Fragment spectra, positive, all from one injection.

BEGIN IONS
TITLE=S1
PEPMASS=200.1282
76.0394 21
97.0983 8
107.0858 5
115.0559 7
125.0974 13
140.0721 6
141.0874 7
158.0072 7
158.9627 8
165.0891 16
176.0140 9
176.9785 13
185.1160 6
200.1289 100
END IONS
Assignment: C10H18NO3+; most likely C10H17NO3 as [M+H]+. No structure assigned. Retention time: 4.7 min.

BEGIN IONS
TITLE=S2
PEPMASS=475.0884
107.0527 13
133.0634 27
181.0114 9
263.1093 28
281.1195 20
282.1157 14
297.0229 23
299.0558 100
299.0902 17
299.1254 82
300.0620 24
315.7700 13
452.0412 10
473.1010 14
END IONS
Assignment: Tentative composition C22H19O12+. This scan alone may not settle the call. Retention time: 4.7 min.

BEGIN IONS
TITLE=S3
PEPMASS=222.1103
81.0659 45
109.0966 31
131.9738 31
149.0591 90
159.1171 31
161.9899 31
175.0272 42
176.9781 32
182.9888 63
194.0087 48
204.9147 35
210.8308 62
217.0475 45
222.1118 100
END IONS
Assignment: Tentative composition C10H17NNaO3+. This ion alone may not settle the call. Some main peaks are unassigned, so the spectrum may be mixed. Retention time: 4.8 min.

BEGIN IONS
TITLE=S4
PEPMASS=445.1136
226.0640 8
268.7271 4
269.0421 6
269.0807 100 C16H13O4+
270.0829 16
271.0611 14 C15H11O5+
379.0128 5
397.0352 5
445.1148 26 C22H21O10+ (precursor)
END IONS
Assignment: Tentative composition C22H21O10+. Retention time: 4.8 min.
Ranked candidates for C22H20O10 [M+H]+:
  COc1cc2oc(=O)cc(-c3ccccc3)c2cc1OC1OC(C(=O)O)C(O)C(O)C1O: 8%
  COc1cc2c(=O)c(-c3ccccc3)coc2cc1OC1OC(C(=O)O)C(O)C(O)C1O: 7%
  Formononetin 7-O-glucuronide, COc1ccc(-c2coc3cc(OC4OC(C(=O)O)C(O)C(O)C4O)ccc3c2=O)cc1: 7%
  COc1ccc2c(=O)c(-c3ccccc3)coc2c1OC1OC(C(=O)O)C(O)C(O)C1O: 6%
  other: 72%

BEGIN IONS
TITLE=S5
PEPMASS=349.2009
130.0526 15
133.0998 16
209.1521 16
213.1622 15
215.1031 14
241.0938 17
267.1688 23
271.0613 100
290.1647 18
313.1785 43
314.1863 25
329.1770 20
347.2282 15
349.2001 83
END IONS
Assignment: C20H29O5+; most likely C20H28O5 as [M+H]+. No structure assigned. Retention time: 4.8 min.

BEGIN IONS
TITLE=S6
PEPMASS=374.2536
85.0280 3 C4H5O2+
95.0855 2 C7H11+
97.0653 2 C6H9O+
111.1152 3
127.1113 3 C8H15O+
135.1175 11 C10H15+
136.1186 2
144.1004 4
153.1270 9 C10H17O+
171.1397 5
213.1477 2 C12H21O3+
297.1682 7 C16H25O5+
372.1997 2
374.2540 100 C19H36NO6+ (precursor)
END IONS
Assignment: Tentative composition C19H36NO6+. The call may need more than this one scan. Retention time: 4.8 min.

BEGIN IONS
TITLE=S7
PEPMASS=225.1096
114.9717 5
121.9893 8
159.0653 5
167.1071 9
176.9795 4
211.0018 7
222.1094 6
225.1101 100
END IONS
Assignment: The ion is C10H18NaO4+. This ion alone may not settle the call. Retention time: 4.9 min.

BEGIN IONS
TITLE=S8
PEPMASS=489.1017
162.1096 8
180.0042 12
198.0184 12
277.0800 7
298.0463 7
308.0942 8
309.2067 14
313.0734 100 C17H13O6+
313.1568 12
314.0752 11
314.1706 9
431.2175 7
487.1164 10
489.1070 18 C23H21O12+ (precursor)
END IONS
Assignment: C23H21O12+; most likely C23H20O12 as [M+H]+. No structure assigned. This scan alone may not settle the call. Retention time: 4.9 min.

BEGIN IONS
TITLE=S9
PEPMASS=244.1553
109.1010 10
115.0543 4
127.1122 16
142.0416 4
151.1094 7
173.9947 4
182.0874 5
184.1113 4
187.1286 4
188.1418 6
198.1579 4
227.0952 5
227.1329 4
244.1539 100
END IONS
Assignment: Tentative composition C12H22NO4+. Retention time: 5.0 min.

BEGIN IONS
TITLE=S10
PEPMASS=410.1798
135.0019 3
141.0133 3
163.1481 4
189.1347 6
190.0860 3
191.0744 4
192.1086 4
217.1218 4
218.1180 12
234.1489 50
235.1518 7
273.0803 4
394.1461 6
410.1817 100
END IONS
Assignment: Precursor loses C6H8O6 to 234.1489. Retention time: 5.0 min.

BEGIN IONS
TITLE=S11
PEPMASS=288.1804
93.0690 10 C7H9+
111.0840 7
149.1300 15
151.1151 13
153.1248 19
172.1400 7
176.0699 7
177.1288 18 C12H17O+
195.1374 14 C12H19O2+
252.1525 8
253.1586 8
270.1707 100 C14H24NO4+
271.1748 28
288.1811 57 C14H26NO5+ (precursor)
END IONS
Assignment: Tentative composition C14H26NO5+. Retention time: 5.0 min.

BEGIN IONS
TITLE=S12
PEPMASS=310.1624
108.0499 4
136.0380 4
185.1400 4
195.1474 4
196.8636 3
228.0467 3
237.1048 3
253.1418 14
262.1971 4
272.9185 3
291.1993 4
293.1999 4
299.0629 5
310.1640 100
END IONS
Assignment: Tentative composition C14H25NNaO5+. This ion alone may not settle the call. Retention time: 5.0 min.

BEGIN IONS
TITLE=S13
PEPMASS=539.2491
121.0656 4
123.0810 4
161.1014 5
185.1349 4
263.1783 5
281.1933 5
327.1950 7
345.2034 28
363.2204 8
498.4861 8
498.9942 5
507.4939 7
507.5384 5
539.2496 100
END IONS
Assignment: Tentative composition C27H39O11+. This scan alone may not settle the call. Retention time: 5.1 min.

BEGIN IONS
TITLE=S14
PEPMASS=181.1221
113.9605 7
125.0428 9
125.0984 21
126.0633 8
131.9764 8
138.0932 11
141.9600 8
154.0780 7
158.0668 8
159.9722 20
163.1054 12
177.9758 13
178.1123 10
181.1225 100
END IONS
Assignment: Tentative composition C11H17O2+. The call may need more than this one scan. Retention time: 5.2 min.

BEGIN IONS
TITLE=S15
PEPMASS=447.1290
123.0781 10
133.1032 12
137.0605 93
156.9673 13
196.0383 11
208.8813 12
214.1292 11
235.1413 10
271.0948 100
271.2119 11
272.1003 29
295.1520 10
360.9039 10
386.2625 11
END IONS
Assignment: Tentative composition C22H23O10+. Retention time: 5.2 min.

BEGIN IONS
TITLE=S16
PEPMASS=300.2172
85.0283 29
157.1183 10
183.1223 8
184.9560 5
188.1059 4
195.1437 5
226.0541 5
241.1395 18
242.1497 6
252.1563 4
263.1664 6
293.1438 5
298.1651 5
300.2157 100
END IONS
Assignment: The ion is C16H30NO4+. Retention time: 5.2 min.

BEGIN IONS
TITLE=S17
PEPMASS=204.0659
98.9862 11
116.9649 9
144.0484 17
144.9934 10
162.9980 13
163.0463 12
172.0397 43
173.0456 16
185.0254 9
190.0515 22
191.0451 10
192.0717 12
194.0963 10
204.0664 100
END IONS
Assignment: The ion is C11H10NO3+. Retention time: 5.2 min.

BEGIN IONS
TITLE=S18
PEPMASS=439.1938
131.0304 1
135.0789 1 C7H12NaO+
181.0855 10 C10H13O3+
182.0887 3
201.0401 1 C8H9O6+
203.0538 4
237.0258 1 C7H9O9+
237.1466 2 C12H22NaO3+
238.1480 1
259.1315 6 C14H20NaO3+
260.1317 3
293.1030 1
311.1205 3
439.1931 100 C20H32NaO9+ (precursor)
END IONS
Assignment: Tentative composition C20H32NaO9+. This scan alone may not settle the call. Retention time: 5.3 min.

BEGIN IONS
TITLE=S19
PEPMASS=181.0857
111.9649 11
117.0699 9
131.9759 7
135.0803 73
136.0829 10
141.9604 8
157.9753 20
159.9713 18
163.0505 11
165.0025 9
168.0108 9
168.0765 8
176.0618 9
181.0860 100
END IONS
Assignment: C10H13O3+; most likely C10H12O3 as [M+H]+. No structure assigned. Retention time: 5.3 min.

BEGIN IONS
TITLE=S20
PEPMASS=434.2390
135.0813 24 C9H11O+
177.1248 5
181.0868 93 C10H13O3+
237.0950 4
237.1482 100 C14H21O3+
238.1517 6
275.0800 4
END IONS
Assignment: C20H36NO9+; most likely C20H32O9 as [M+NH4]+. No structure assigned. Retention time: 5.3 min.

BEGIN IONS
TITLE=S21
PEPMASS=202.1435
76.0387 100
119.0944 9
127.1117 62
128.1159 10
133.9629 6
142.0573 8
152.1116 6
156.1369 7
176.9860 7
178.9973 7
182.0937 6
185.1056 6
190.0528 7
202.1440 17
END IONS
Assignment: Precursor loses C2H5NO2 to 127.1117. Ranked ion formulas (unconfirmed): C10H20NO3+ (42% of fragment height). The first would be C10H19NO3 as [M+H]+. Assuming C10H20NO3+: peaks explained: 127.1117 C8H15O+, 76.0387 C2H6NO2+. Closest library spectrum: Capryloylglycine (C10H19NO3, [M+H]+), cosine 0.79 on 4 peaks; too weak to name it. Retention time: 5.3 min.

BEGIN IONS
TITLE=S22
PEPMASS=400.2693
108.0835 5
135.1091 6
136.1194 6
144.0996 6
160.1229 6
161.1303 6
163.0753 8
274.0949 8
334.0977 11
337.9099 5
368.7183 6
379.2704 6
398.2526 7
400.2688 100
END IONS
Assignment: Tentative composition C21H38NO6+. This scan alone may not settle the call. Retention time: 5.3 min.

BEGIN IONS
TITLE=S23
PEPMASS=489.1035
177.0169 5
180.0044 15
195.0280 89 C9H7O5+
196.0274 8
262.0197 6
313.0725 100 C17H13O6+
314.0715 16
327.3004 7
382.9371 5
401.1636 8
457.1909 6
465.1808 7
472.9828 5
486.2430 6
END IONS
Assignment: Tentative composition C23H21O12+. Retention time: 5.4 min.
Ranked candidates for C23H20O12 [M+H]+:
  O=C(O)C1OC(Oc2cc3oc4c(c(=O)c3c(O)c2O)CCc2cc(O)ccc2-4)C(O)C(O)C1O: 5%
  O=C(O)Cc1cc(O)cc2oc(-c3ccc(OC4OC(C(=O)O)C(O)C(O)C4O)cc3)cc(=O)c12 (in silico): 5%
  other: 90%

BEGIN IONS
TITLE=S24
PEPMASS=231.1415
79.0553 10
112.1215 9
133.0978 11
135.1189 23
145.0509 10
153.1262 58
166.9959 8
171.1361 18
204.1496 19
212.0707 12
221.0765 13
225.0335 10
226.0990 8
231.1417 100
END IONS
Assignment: The ion is C12H23O2S+. This scan alone may not settle the call. Retention time: 5.4 min.

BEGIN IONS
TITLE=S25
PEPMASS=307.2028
80.9464 7
122.0962 19 C8H12N+
127.1003 7
164.1050 19
171.0135 10
182.1169 100 C10H16NO2+
183.1211 16
224.0376 7
231.1431 7
233.1160 7 C14H17O3+
247.1808 13 C15H23N2O+
248.1660 7 C15H22NO2+
275.8456 9
307.2000 41 C17H27N2O3+ (precursor)
END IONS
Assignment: Tentative composition C17H27N2O3+. Retention time: 5.4 min.

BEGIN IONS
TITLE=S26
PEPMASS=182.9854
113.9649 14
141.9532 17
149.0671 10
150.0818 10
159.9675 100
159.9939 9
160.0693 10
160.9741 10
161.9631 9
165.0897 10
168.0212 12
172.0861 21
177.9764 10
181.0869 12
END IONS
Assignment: Likely inorganic or metal-containing ion. This scan alone may not settle the call. Retention time: 5.5 min.

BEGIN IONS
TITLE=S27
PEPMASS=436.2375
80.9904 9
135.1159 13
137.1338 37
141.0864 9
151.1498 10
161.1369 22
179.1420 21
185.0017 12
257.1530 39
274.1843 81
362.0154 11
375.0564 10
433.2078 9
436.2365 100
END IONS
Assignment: Precursor loses C6H10O5 to 274.1843. Retention time: 5.5 min.

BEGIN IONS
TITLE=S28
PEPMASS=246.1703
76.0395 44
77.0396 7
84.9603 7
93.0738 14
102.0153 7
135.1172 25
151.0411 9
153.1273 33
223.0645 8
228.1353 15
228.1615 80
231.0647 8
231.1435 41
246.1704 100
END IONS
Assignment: No annotation. Retention time: 5.5 min.

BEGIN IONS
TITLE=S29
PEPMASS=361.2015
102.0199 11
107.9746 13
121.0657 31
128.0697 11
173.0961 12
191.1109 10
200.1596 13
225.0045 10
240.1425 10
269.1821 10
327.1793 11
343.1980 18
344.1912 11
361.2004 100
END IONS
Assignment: Tentative composition C21H29O5+. Retention time: 5.5 min.

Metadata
Organism or sample type: Mus musculus
Acquired on: maXis
Study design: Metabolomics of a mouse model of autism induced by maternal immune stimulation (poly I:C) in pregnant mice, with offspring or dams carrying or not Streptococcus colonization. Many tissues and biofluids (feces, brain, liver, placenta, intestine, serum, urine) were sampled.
Treatment: poly I:C, Streptococcus
Material: urine
Title: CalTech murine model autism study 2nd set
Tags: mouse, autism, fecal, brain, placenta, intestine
